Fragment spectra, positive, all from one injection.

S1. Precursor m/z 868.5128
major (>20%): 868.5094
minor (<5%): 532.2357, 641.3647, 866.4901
Tentative composition C47H76NNaO10P+. Elutes at 4.3 min.

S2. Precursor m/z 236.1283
major (>20%): 103.0535 [C8H7+ loss of C5H11NO3], 120.0797 [C8H10N+ loss of C5H8O3]
moderate (5-20%): 93.0690 [C7H9+ loss of C6H9NO3], 121.0816
minor (<5%): 105.0460, 133.9080
Tentatively Phe-C4:0, CCCC(=O)NC(Cc1ccccc1)C(=O)O (C13H17NO3, [M+H]+). Estimated probability 0.56. Elutes at 4.3 min.
Possible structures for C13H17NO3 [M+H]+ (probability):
  Phe-C4:0, CCCC(=O)NC(Cc1ccccc1)C(=O)O (56%)
  2-(2-methylpropanoylamino)-3-phenylpropanoic acid, CC(C)C(=O)NC(Cc1ccccc1)C(=O)O (6%)
  none of these (38%)

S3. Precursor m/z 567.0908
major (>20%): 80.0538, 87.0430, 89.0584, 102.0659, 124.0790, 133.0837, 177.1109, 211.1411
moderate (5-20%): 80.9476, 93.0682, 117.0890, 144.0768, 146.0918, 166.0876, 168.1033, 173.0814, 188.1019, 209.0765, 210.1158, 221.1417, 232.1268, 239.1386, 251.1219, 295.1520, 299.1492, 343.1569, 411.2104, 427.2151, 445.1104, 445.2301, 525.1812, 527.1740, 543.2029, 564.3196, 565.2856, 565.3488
Small ions: 89.0584 C4H9O2+, 87.0430 C4H7O2+. Often a marker: 89.0584 (polyethylene glycol unit); isomers are possible. Formula: undetermined. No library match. Elutes at 4.6 min.

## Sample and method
Species: Homo sapiens
Mass spectrometer: maXis
Material: feces
Clinical group: Crohn's disease
Study: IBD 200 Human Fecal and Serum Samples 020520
Tags: human, fecal, IBD
